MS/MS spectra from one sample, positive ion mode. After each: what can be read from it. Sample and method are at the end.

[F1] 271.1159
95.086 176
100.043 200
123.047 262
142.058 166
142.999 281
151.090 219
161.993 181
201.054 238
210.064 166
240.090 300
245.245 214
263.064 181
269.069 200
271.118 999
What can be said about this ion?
Mass differences fit C6H8O6 to 95.086. Small ions: 95.086 C7H11+. No confident formula. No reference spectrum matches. Eluted at 4.0 min.

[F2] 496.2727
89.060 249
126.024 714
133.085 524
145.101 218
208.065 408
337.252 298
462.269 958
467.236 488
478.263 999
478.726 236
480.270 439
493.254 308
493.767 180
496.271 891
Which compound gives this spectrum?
Mass differences fit H2O to 478.263. Small ions: 89.060 C4H9O2+. No confident formula. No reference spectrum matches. Eluted at 4.8 min.

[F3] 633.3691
87.044 154 C4H7O2+
89.061 999 C4H9O2+
131.071 132 C6H11O3+
133.087 979 C6H13O3+
177.112 479 C8H17O4+
199.096 109
221.143 108
239.148 121
243.124 112 C12H19O5+
283.178 171
287.152 143
331.172 137 C23H23O2+
371.228 107
415.256 120 C18H39O10+
Which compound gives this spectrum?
[M+H]+ of C28H56O15; best candidate, uncertain: COC(=O)CCOCCOCCOCCOCCOCCOCCOCCOCCOCCOCCOCCOCCO. This scan alone may not settle the call. Confidence 0.65. Eluted at 5.1 min.
Possible structures for C28H56O15 [M+H]+ (probability): COC(=O)CCOCCOCCOCCOCCOCCOCCOCCOCCOCCOCCOCCOCCO (0.65); not listed (0.35)

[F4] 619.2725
184.049 18
251.086 10
318.125 21
321.132 999 C15H22NaO6+
322.135 162
323.140 24
477.991 11
540.003 15
Which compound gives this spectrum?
Best ion formula, uncertain: C30H44NaO12+. This scan alone may not settle the call. Confidence 0.89. Eluted at 4.4 min.

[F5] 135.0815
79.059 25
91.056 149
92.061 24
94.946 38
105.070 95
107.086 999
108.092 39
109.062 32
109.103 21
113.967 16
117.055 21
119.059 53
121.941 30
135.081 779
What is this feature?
Mass differences fit CO to 107.086. Small ions: 107.086 C8H11+, 105.070 C8H9+. No confident formula. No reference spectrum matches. Eluted at 4.4 min.

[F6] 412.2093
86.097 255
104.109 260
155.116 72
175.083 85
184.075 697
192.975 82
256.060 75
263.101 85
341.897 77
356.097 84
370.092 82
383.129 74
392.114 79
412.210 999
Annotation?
Best ion formula, uncertain: C17H35NO8P+. Eluted at 4.0 min.

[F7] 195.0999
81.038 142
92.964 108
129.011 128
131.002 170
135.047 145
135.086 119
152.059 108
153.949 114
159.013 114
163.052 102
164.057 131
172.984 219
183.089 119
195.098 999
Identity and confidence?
Small ions: 164.057 C6H6N5O+. No confident formula. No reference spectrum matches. Eluted at 4.5 min.

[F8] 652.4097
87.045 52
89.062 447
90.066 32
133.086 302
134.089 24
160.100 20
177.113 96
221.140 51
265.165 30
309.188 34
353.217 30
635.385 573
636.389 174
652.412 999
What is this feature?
Composition C28H62NO15+; not identified further. This scan alone may not settle the call. Eluted at 4.5 min.

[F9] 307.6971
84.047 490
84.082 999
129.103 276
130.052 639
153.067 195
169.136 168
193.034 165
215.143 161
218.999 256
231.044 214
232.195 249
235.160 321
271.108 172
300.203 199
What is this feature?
No confident formula. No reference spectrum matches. Eluted at 4.1 min.

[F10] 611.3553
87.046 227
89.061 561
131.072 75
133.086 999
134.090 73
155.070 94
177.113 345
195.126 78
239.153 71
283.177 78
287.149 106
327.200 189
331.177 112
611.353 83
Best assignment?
Small ions: 133.086 C6H13O3+. No confident formula. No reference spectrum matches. Eluted at 5.0 min.

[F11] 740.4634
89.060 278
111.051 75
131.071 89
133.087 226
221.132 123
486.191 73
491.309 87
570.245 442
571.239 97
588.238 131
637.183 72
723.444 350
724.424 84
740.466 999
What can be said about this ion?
Best ion formula, uncertain: C32H70NO17+. This scan alone may not settle the call. Eluted at 4.7 min.

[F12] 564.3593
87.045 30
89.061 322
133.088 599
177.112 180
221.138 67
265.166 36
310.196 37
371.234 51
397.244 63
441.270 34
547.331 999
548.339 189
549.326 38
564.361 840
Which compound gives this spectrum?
Composition C24H54NO13+; not identified further. This scan alone may not settle the call. Eluted at 4.3 min.

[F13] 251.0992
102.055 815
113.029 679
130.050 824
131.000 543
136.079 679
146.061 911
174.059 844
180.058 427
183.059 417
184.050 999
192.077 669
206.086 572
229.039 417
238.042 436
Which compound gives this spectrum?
Small ions: 130.050 C5H8NO3+. No confident formula. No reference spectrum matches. Eluted at 4.4 min.

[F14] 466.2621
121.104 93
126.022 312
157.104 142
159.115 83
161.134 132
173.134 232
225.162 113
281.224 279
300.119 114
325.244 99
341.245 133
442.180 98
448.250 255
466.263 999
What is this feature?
Best ion formula, uncertain: C25H40NO5S+. Eluted at 4.7 min.

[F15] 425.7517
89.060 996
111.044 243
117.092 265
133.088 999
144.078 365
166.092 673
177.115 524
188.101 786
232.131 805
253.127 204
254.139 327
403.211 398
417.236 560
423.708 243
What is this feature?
Small ions: 144.078 C5H10N3O2+, 117.092 C6H13O2+, 111.044 C6H7O2+. No confident formula. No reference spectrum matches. Eluted at 4.8 min.

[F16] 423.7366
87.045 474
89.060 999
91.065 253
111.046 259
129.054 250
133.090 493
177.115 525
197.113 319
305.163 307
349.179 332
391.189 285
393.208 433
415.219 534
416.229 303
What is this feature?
Small ions: 89.060 C4H9O2+, 87.045 C4H7O2+. No confident formula. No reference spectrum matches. Eluted at 4.7 min.

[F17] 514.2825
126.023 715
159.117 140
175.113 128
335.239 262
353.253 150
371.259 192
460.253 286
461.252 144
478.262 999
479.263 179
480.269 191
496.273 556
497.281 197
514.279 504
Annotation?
Mass differences fit 3 H2O to 460.253. No confident formula. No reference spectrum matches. Eluted at 4.9 min.

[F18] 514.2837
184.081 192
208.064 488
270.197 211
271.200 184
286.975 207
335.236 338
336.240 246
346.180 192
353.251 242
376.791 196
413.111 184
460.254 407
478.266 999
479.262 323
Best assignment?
Best ion formula, uncertain: C26H44NO7S+. This scan alone may not settle the call. Eluted at 4.4 min.

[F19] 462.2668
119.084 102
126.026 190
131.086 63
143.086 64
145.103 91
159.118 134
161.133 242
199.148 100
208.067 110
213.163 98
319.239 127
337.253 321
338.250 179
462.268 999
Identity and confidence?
Composition C26H40NO4S+; not identified further. Eluted at 5.0 min.

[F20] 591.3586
89.061 436 C4H9O2+ from *CCOCCO
131.072 66
133.087 999 C6H13O3+ from *CCOCCOCCO
177.114 585 C8H17O4+ from *CCOCCOCCOCCO
184.075 68
221.139 248 C10H21O5+ from *CCOCCOCCOCCOCCO
283.178 142
309.187 52 C21H25O2+
353.224 56
371.137 44
397.244 53 C18H37O9+ from *CCOCCOCCOCCOCCOCCOCCOCCOCCO
532.446 55
547.333 47
591.358 470 C26H55O14+ (precursor)
Which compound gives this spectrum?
Likely HO-PEG13-OH, OCCOCCOCCOCCOCCOCCOCCOCCOCCOCCOCCOCCOCCO (C26H54O14, [M+H]+). This scan alone may not settle the call. Confidence 0.79. Eluted at 4.4 min.
Possible structures for C26H54O14 [M+H]+ (probability): HO-PEG13-OH, OCCOCCOCCOCCOCCOCCOCCOCCOCCOCCOCCOCCOCCO (0.79); not listed (0.21)

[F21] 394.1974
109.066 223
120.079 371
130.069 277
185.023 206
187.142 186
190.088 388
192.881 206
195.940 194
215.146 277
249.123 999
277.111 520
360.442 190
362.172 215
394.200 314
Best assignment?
Mass differences fit CH4O to 362.172. No confident formula. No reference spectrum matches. Eluted at 4.2 min.

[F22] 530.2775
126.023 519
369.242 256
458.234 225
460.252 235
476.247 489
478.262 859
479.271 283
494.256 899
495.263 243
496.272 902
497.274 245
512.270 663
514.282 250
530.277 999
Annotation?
Mass differences fit H2O to 512.270, 3 H2O to 476.247. No confident formula. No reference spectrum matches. Eluted at 4.9 min.

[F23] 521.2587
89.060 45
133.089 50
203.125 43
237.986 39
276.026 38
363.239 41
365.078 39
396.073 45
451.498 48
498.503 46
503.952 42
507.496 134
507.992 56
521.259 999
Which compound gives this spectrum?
Best ion formula, uncertain: C22H42NaO12+. Another ion of the same compound would help confirm this. Eluted at 4.0 min.

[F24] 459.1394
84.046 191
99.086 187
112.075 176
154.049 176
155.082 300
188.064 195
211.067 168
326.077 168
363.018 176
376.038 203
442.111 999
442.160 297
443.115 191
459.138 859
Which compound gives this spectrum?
Small ions: 155.082 C7H11N2O2+. No confident formula. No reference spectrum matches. Eluted at 4.3 min.

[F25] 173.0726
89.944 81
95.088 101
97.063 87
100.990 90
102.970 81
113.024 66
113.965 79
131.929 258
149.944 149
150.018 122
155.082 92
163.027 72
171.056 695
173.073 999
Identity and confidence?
No confident formula. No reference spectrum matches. Eluted at 4.3 min.

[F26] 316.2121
81.071 174 C6H9+
102.092 567 C5H12NO+
123.119 54
124.122 44
149.062 140
150.067 41
174.074 38
214.066 35
227.084 37
243.048 42
263.086 51
270.177 46
274.959 45
316.214 999 C16H30NO5+ (precursor)
Annotation?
Best ion formula, uncertain: C16H30NO5+. This scan alone may not settle the call. Confidence 0.65. Eluted at 3.8 min.

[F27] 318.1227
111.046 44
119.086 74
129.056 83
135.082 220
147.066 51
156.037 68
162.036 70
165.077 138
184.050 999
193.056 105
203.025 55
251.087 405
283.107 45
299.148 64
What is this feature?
Small ions: 165.077 C6H13O5+, 147.066 C6H11O4+, 119.086 C9H11+. No confident formula. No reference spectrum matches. Eluted at 4.4 min.

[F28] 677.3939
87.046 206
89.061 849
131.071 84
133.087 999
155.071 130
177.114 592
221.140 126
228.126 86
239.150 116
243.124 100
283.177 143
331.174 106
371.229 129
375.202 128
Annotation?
Small ions: 155.071 C8H11O3+. No confident formula. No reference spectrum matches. Eluted at 5.0 min.

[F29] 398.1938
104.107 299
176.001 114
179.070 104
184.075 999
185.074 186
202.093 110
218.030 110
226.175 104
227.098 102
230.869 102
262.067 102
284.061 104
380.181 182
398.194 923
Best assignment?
Best ion formula, uncertain: C16H33NO8P+. Eluted at 3.6 min.

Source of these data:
Organism or sample type: Mus musculus
MS platform: maXis 4G
Setting: germ-free
Dose: undiluted
Material: portal vein blood plasma
Extract: methanol
Dataset: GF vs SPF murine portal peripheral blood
